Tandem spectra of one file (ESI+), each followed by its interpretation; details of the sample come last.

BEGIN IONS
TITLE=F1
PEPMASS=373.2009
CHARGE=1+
373.2003 100 C22H29O5+ precursor
366.3059 5
355.2298 7
355.1898 55 C22H27O4+
327.1949 31 C21H27O3+
319.3626 5
317.1368 7
146.0641 4
79.0199 4
63.0214 4
57.0704 4 C4H9+
END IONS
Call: Tentatively Dihydrocostatolide, CCCc1cc(=O)oc2c3c(c4c(c12)OC(C)(C)CC4)OC(C)C(C)C3O (C22H28O5, [M+H]+). Likely class: Coumarins and derivatives. Retention 388 s.
Structure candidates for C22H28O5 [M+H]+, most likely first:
  Dihydrocostatolide, CCCc1cc(=O)oc2c3c(c4c(c12)OC(C)(C)CC4)OC(C)C(C)C3O 0.57
  CCCc1cc(=O)oc2c3c(c(C=CC(C)(C)O)c(C)c12)OC(C)CC3O 0.03
  not listed 0.40

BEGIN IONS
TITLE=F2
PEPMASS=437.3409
437.3406 48 C30H45O2+ precursor
381.2789 24 C26H37O2+
233.1897 100 C16H25O+
129.0655 8
71.9229 8
END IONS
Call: Tentative composition C30H45O2+. Retention 560 s.

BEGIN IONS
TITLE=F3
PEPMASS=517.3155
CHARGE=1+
415.2454 26
359.1837 9
332.0435 6
261.1104 15
237.1488 8 C14H21O3+
223.0948 7
209.1517 5
209.1171 100 C12H17O3+
207.1003 7
179.1063 15 C11H15O2+
177.9135 7
169.0858 13 C9H13O3+
153.0546 20 C8H9O3+
135.0439 22 C8H7O2+
109.0648 5 C7H9O+
97.0651 6 C6H9O+
69.0704 6 C5H9+
57.0704 87 C4H9+
END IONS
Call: Tentative composition C30H45O7+. Retention 459 s.
Structure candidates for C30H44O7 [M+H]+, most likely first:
  CC(C)=CCCC(C)C1c2cc(C(=O)O)c(O)c(OC(=O)C(C)(C)C)c2C(C)CC1OC(=O)C(C)(C)C 0.14
  CC(C)=CCCC(C)C1c2cc(C(=O)O)c(OC(=O)C(C)(C)C)c(OC(=O)C(C)(C)C)c2C(C)CC1O 0.07
  not listed 0.79

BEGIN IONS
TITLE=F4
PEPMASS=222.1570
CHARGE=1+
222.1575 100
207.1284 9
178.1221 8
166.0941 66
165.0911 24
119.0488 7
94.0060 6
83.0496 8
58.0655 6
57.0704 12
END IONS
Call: Ion formula C14H21O2+; adduct and structure open. The selected precursor is its M+1 isotope peak. Retention 300 s.

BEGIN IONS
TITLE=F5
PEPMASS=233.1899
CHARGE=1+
233.1899 100 C16H25O+ precursor
217.1583 11 C15H21O+
114.9362 2
89.9855 1
73.0657 1 C4H9O+
57.0703 5 C4H9+
END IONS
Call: Ion C16H25O+, likely [M+H]+ of C16H24O; structure open. Retention 393 s.

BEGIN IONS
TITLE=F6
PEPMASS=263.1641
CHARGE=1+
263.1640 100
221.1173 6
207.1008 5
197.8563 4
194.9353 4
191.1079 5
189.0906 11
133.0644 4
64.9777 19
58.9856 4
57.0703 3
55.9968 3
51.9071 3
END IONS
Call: Tentative composition C16H23O3+. Retention 367 s.

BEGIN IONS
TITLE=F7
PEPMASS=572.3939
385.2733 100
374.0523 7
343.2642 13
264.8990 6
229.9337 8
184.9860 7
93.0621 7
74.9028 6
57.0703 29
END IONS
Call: Small ions: 57.0703 C4H9+. Ranked ion formulas (unconfirmed): C34H54NO6+ (55% of fragment height). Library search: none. Retention 494 s.

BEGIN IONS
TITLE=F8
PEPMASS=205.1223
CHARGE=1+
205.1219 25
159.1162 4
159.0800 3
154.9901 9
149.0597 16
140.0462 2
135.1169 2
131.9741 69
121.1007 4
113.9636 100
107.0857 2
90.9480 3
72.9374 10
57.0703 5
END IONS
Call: Reads as inorganic or metal-containing ion. Retention 308 s.

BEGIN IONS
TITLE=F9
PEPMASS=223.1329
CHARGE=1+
223.1327 100 C13H19O3+ precursor
191.1063 36 C12H15O2+
149.0237 12
141.0916 4 C8H13O2+
133.9359 4
END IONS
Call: Ion C13H19O3+, likely [M+H]+ of C13H18O3; structure open. Retention 404 s.

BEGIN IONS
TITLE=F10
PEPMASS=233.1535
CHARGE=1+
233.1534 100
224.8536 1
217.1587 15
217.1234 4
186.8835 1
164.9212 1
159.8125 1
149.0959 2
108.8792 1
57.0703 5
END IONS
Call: Ion formula C15H21O2+; adduct and structure open. Retention 497 s.

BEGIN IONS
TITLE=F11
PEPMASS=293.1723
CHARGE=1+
293.1723 100 C15H26NaO4+ precursor
249.1824 17 C14H26NaO2+
198.1415 7
79.1125 6
69.0181 6
57.0703 11 C4H9+
END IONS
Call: Ion C15H26NaO4+, likely [M+Na]+ of C15H26O4; structure open. Retention 325 s.
Structure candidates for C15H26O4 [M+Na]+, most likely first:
  Ethylene brassylate, O=C1CCCCCCCCCCCC(=O)OCCO1 0.32
  not listed 0.68

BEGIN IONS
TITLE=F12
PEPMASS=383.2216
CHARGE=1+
383.2189 8 C24H31O4+ precursor
355.2259 12 C23H31O3+
327.1591 100 C20H23O4+
178.8020 7
57.0702 32 C4H9+
END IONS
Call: Tentative composition C24H31O4+. Retention 468 s.

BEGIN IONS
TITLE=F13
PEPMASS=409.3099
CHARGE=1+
409.3100 100 C28H41O2+ precursor
400.4582 7
381.3138 7 C27H41O+
359.3069 8
354.8565 6
353.2481 25 C24H33O2+
316.9453 8
297.1828 14
296.2150 8
247.2055 16 C17H27O+
241.1232 14
233.1900 13 C16H25O+
120.0707 8
99.9037 6
69.0083 5
57.0703 97 C4H9+
57.0244 6
END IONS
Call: Ion C28H41O2+, likely [M+H]+ of C28H40O2; structure open. Retention 594 s.
Structure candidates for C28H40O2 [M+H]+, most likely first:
  CC(C)(C)C1=CC(=C2C=C(C(C)(C)C)C(=O)C(C(C)(C)C)=C2)C=C(C(C)(C)C)C1=O 0.48
  CC(C)(C)C1=CC(=C2C=C(C(C)(C)C)C=C(C(C)(C)C)C2=O)C(=O)C(C(C)(C)C)=C1 0.08
  CC(C)(C)C1=CC(=O)C=C(C(C)(C)C)C1=C1C(C(C)(C)C)=CC(=O)C=C1C(C)(C)C 0.05
  CC(C)(C)C1=CC(=C2C=C(C(C)(C)C)C(=O)C(C(C)(C)C)=C2)C(=O)C(C(C)(C)C)=C1 0.05
  CC(C)CC1=CC(=C2C=C(C(C)(C)C)C(=O)C(C(C)(C)C)=C2)C=C(CC(C)C)C1=O 0.04
  not listed 0.30

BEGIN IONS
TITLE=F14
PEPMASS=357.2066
357.2046 60 C22H29O4+ precursor
339.2317 42
332.7715 4
301.1433 100 C18H21O4+
273.1868 5
259.1324 8 C16H19O3+
257.1167 6 C16H17O3+
245.0806 6 C14H13O4+
238.2085 3
203.0688 3
160.8307 3
151.9262 2
74.9647 3
57.0703 25 C4H9+
END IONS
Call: Ion C22H29O4+, likely [M+H]+ of C22H28O4; structure open. Retention 447 s.

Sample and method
Source given for the study: environmental samples
MS platform: Q Exactive
Method: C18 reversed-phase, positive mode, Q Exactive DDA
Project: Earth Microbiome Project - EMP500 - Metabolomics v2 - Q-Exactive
